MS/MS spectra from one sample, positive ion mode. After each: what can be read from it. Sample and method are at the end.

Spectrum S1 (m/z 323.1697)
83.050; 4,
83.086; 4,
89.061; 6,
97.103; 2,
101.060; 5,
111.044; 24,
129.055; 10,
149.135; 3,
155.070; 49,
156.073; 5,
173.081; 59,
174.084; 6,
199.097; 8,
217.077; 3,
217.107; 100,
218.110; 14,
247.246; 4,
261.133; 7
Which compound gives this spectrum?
Small ions: 111.044 C6H7O2+, 101.060 C5H9O2+. Eluted at 410 s.

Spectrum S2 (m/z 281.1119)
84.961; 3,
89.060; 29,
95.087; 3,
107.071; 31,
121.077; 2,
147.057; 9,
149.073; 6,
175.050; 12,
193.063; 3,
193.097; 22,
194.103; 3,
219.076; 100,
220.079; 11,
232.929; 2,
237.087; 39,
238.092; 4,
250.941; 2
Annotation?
Small ions: 107.071 C4H11O3+, 89.060 C4H9O2+. Commonly read as 89.060 (polyethylene glycol unit), though other structures fit. Eluted at 256 s.

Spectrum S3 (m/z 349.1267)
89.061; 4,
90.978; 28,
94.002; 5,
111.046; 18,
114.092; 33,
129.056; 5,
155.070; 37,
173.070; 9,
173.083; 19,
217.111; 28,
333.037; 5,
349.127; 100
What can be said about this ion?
Small ions: 173.083 C9H9N4+, 114.092 C6H12NO+. Eluted at 261 s.

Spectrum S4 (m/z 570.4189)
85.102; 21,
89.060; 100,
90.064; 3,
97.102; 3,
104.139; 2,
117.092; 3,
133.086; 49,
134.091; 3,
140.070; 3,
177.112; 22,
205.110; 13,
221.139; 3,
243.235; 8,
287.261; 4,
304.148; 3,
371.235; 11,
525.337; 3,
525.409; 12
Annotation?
Small ions: 89.060 C4H9O2+, 85.102 C6H13+. Commonly read as 89.060 (polyethylene glycol unit), though other structures fit. Eluted at 424 s.

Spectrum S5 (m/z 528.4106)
83.087; 3,
85.102; 22 (C6H13+),
87.045; 5 (C4H7O2+),
89.060; 100 (C4H9O2+),
90.064; 4,
99.118; 3,
117.091; 6 (C6H13O2+),
133.086; 54 (C6H13O3+),
134.091; 4,
141.165; 3,
177.112; 17 (C8H17O4+),
185.193; 3,
229.220; 7,
273.246; 4,
371.227; 6,
447.355; 3,
511.383; 11,
512.397; 4
What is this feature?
[M+NH4]+ of C26H54O9; a weak lead is CCCCCCCCCCOCCOCCOCCOCCOCCOCCOCCOCCO or something close to it. Likely class: Organooxygen compounds. This scan alone may not settle the call. Confidence 0.50. Eluted at 363 s.
Ranked candidates for C26H54O9 [M+NH4]+: CCCCCCCCCCOCCOCCOCCOCCOCCOCCOCCOCCO, p=0.38; CC(C)CCCCCCCOCCOCCOCCOCCOCCOCCOCCOCCO, p=0.04; something else, p=0.58

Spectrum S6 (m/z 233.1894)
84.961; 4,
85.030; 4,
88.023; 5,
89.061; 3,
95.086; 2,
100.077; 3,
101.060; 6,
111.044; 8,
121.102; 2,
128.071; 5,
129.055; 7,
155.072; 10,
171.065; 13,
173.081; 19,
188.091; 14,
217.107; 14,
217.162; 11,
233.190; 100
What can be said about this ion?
Small ions: 121.102 C9H13+, 95.086 C7H11+. Eluted at 406 s.

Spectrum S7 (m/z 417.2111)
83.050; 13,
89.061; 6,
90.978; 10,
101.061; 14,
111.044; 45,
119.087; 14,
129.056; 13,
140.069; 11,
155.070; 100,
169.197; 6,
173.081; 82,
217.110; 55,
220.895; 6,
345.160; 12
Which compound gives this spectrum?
Small ions: 129.056 C6H9O3+, 119.087 C9H11+, 83.050 C5H7O+. Eluted at 381 s.

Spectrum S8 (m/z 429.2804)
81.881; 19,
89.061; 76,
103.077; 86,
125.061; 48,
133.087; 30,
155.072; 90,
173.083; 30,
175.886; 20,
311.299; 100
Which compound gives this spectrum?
Small ions: 133.087 C6H13O3+, 125.061 C7H9O2+. Commonly read as 133.087 (polyethylene glycol unit), though other structures fit. Eluted at 415 s.

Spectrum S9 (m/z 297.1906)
81.071; 6 (C6H9+),
84.961; 5,
87.045; 9 (C4H7O2+),
89.060; 58 (C4H9O2+),
103.076; 79 (C5H11O2+ (loss of C8H18O5)),
123.092; 100,
133.066; 13 (C9H9O+ (loss of C4H20O6)),
133.087; 23 (C6H13O3+ (loss of C7H16O4)),
147.103; 9 (C7H15O3+ (loss of C6H14O4)),
149.073; 25,
151.088; 33,
152.027; 6,
177.114; 7 (C8H17O4+ (loss of C5H12O3)),
202.111; 6,
250.941; 9,
253.166; 8 (C11H25O6+ (loss of C2H4O))
Best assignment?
Best ion formula, uncertain: C13H29O7+. Confidence 0.81. Eluted at 196 s.

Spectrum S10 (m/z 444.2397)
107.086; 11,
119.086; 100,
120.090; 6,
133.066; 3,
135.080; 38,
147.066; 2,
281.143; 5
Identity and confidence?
Small ions: 119.086 C9H11+, 107.086 C8H11+. Eluted at 322 s.

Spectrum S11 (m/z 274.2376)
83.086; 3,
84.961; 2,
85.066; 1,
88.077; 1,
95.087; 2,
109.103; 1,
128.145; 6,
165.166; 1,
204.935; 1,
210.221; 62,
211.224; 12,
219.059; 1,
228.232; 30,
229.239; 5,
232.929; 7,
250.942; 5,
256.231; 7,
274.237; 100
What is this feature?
Neutral losses: CH2O2 to 228.232, CH2O2 + H2O to 210.221. Eluted at 223 s.

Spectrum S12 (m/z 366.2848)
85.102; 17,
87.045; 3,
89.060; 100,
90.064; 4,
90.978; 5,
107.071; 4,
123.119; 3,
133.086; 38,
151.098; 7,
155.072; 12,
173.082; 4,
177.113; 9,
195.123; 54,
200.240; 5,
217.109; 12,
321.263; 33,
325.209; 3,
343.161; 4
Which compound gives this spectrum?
Neutral losses: CH3NO to 321.263. Small ions: 89.060 C4H9O2+. Commonly read as 89.060 (polyethylene glycol unit), though other structures fit. Eluted at 388 s.

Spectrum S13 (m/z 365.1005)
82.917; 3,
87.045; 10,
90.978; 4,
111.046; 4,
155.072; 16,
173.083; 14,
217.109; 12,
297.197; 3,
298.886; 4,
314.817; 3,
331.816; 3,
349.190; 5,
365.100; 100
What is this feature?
Best ion formula, uncertain: C19H18NaO6+. This scan alone may not settle the call. Eluted at 188 s.

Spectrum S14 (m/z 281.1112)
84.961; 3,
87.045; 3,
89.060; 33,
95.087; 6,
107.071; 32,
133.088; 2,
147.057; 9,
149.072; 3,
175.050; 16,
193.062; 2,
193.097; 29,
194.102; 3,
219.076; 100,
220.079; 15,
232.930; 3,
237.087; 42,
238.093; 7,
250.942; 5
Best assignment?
Small ions: 107.071 C4H11O3+, 95.087 C7H11+, 89.060 C4H9O2+. Commonly read as 89.060 (polyethylene glycol unit), though other structures fit. Eluted at 284 s.

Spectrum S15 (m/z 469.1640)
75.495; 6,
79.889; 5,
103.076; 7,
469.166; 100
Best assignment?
Best ion formula, uncertain: C24H30KO7+. Another ion of the same compound would help confirm this. Eluted at 303 s.

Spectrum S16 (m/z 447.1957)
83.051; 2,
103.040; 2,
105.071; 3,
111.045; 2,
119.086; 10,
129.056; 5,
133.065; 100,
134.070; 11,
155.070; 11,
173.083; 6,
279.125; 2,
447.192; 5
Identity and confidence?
Small ions: 173.083 C9H9N4+, 119.086 C9H11+. Eluted at 287 s.

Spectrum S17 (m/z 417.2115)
77.932; 5,
81.071; 6 (C6H9+),
90.978; 21,
101.061; 6 (C5H9O2+),
111.045; 28 (C6H7O2+),
129.056; 13 (C6H9O3+),
140.070; 36,
155.070; 100,
156.075; 8,
173.081; 64 (C8H13O4+),
217.110; 43,
282.907; 8
What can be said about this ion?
Best ion formula, uncertain: C20H33O9+. This scan alone may not settle the call. Confidence 0.76. Eluted at 231 s.

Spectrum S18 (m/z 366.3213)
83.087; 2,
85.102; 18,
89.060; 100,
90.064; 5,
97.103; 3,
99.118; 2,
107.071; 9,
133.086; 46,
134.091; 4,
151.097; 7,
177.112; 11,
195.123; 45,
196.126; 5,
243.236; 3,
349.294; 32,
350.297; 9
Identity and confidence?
Neutral losses: NH3 to 349.294. Small ions: 107.071 C4H11O3+, 89.060 C4H9O2+, 85.102 C6H13+. Commonly read as 89.060 (polyethylene glycol unit), though other structures fit. Eluted at 393 s.

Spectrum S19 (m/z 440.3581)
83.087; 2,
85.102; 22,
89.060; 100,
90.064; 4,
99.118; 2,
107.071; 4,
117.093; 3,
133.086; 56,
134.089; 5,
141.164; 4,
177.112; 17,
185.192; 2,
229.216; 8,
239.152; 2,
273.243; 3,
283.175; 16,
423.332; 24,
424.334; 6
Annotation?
Neutral losses: NH3 to 423.332. Small ions: 89.060 C4H9O2+, 85.102 C6H13+. Commonly read as 89.060 (polyethylene glycol unit), though other structures fit. Eluted at 365 s.

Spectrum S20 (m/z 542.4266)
85.103; 20 (C6H13+),
87.045; 5 (C4H7O2+),
89.060; 100 (C4H9O2+),
90.064; 4,
97.103; 3,
99.117; 4,
107.072; 3,
117.091; 8 (C6H13O2+),
133.086; 55 (C6H13O3+),
134.089; 4,
155.181; 3,
177.112; 18 (C8H17O4+),
221.142; 3,
243.232; 6,
287.257; 5,
371.227; 5,
525.398; 9,
526.412; 2
What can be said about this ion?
C27H60NO9+; most likely C27H56O9 as [M+NH4]+. No structure assigned. Likely class: Organooxygen compounds. This scan alone may not settle the call. Confidence 0.89. Eluted at 388 s.
Ranked candidates for C27H56O9 [M+NH4]+: CCCCCCCCCCCOCCOCCOCCOCCOCCOCCOCCOCCO, p=0.42; something else, p=0.58

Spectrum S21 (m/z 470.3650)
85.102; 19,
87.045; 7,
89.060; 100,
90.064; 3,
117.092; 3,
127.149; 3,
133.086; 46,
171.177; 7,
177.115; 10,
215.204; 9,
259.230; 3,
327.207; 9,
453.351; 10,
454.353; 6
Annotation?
Small ions: 89.060 C4H9O2+, 85.102 C6H13+. Commonly read as 89.060 (polyethylene glycol unit), though other structures fit. Eluted at 340 s.

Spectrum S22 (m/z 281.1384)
83.050; 13 (C5H7O+ (loss of C10H14O4)),
85.029; 12 (C4H5O2+ (loss of C11H16O3)),
89.060; 26 (C4H9O2+ (loss of C11H12O3)),
107.071; 27 (C4H11O3+ (loss of C11H10O2)),
107.086; 54 (C8H11+ (loss of C7H10O5)),
111.044; 12 (C6H7O2+ (loss of C9H14O3)),
119.087; 7,
129.056; 6 (C6H9O3+ (loss of C9H12O2)),
135.080; 100 (C9H11O+ (loss of C6H10O4)),
136.084; 11,
147.056; 8,
147.067; 9 (C6H11O4+ (loss of C9H10O)),
175.050; 14,
193.064; 7,
193.097; 18,
219.076; 79,
220.080; 11,
237.087; 32
What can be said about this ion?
Best ion formula, uncertain: C15H21O5+. This scan alone may not settle the call. Confidence 0.87. Eluted at 322 s.

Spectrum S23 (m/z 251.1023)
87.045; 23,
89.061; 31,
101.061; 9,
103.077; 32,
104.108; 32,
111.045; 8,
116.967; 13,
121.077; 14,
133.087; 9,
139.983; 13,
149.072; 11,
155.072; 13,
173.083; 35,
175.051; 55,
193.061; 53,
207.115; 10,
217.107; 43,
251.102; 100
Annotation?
Small ions: 133.087 C6H13O3+, 111.045 C6H7O2+, 101.061 C5H9O2+. Commonly read as 133.087 (polyethylene glycol unit), though other structures fit. Eluted at 281 s.

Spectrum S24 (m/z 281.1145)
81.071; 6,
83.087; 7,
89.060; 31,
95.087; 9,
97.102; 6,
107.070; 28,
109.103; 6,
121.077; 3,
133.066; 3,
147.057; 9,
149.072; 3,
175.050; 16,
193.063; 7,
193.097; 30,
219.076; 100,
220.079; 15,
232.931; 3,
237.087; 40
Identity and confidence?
Small ions: 107.070 C4H11O3+, 97.102 C7H13+, 89.060 C4H9O2+. Commonly read as 89.060 (polyethylene glycol unit), though other structures fit. Eluted at 347 s.

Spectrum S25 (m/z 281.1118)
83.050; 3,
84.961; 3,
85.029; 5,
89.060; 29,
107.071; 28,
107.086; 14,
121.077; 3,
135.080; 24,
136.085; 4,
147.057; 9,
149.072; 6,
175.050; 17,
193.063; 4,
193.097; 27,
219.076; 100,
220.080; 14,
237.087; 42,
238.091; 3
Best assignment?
Small ions: 107.086 C8H11+, 107.071 C4H11O3+, 89.060 C4H9O2+. Commonly read as 89.060 (polyethylene glycol unit), though other structures fit. Eluted at 317 s.

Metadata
Source: Homo sapiens
MS platform: Q Exactive
Study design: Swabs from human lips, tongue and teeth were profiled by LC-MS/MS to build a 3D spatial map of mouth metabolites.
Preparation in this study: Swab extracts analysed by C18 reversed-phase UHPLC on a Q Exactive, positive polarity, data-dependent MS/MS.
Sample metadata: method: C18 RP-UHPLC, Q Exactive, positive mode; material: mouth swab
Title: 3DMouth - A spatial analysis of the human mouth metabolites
